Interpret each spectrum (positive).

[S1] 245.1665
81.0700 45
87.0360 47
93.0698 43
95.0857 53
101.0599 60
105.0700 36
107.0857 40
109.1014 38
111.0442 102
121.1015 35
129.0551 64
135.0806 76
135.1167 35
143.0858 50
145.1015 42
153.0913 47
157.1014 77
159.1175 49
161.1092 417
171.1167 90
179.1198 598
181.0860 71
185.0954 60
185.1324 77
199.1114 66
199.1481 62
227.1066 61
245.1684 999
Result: Small ions: 171.1167 C13H15+, 157.1014 C12H13+, 135.0806 C9H11O+. Formula: undetermined. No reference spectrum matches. RT 6.9 min.

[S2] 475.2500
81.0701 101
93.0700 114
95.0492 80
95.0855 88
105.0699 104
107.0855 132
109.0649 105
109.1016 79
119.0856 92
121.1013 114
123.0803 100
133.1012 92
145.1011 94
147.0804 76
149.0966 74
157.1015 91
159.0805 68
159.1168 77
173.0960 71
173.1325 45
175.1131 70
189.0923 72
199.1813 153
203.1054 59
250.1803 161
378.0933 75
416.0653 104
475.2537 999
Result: Ion C21H40NaO10+, likely [M+Na]+ of C21H40O10; structure open. This ion alone may not settle the call. (p = 0.80). RT 7.5 min.

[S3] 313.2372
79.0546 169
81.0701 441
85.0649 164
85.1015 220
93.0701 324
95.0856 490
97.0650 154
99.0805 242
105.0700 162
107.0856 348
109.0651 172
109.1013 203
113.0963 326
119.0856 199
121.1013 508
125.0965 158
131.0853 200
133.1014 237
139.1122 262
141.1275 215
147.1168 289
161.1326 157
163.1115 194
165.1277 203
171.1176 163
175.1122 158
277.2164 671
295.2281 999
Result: Mass differences fit 2 H2O to 277.2164. Ion formula C18H33O4+; adduct and structure open. (p = 1.00). RT 8.1 min.

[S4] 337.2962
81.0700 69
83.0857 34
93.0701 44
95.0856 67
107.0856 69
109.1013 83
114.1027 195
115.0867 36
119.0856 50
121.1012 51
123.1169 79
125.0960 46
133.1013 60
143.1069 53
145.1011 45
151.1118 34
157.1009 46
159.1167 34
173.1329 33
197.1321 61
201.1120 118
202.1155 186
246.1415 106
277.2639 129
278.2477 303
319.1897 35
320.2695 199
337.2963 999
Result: Mass differences fit NH3 to 320.2695. Best ion formula, uncertain: C19H37N4O+. (p = 0.57). RT 8.9 min.

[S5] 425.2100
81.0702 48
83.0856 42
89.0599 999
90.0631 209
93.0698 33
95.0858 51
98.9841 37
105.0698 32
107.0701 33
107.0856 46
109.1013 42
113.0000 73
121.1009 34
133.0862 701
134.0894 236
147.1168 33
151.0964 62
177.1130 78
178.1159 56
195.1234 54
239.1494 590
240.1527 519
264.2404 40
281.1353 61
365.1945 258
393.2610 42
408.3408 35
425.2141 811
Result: Small ions: 133.0862 C6H13O3+, 95.0858 C7H11+, 89.0599 C4H9O2+. Commonly read as 133.0862 (polyethylene glycol unit), 89.0599 (polyethylene glycol unit), though other structures fit. Formula: undetermined. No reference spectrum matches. RT 10.8 min.

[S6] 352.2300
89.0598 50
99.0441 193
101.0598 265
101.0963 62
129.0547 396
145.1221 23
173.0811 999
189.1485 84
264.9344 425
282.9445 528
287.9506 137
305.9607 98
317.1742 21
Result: Small ions: 129.0547 C6H9O3+, 101.0598 C5H9O2+, 99.0441 C5H7O2+. Formula: undetermined. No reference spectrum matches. RT 13.2 min.

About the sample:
Source given for the study: environmental samples
MS platform: Q Exactive
Material: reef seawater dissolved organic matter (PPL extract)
Extract: solid-phase extraction (PPL)
Setting: coral reef, Moorea
Data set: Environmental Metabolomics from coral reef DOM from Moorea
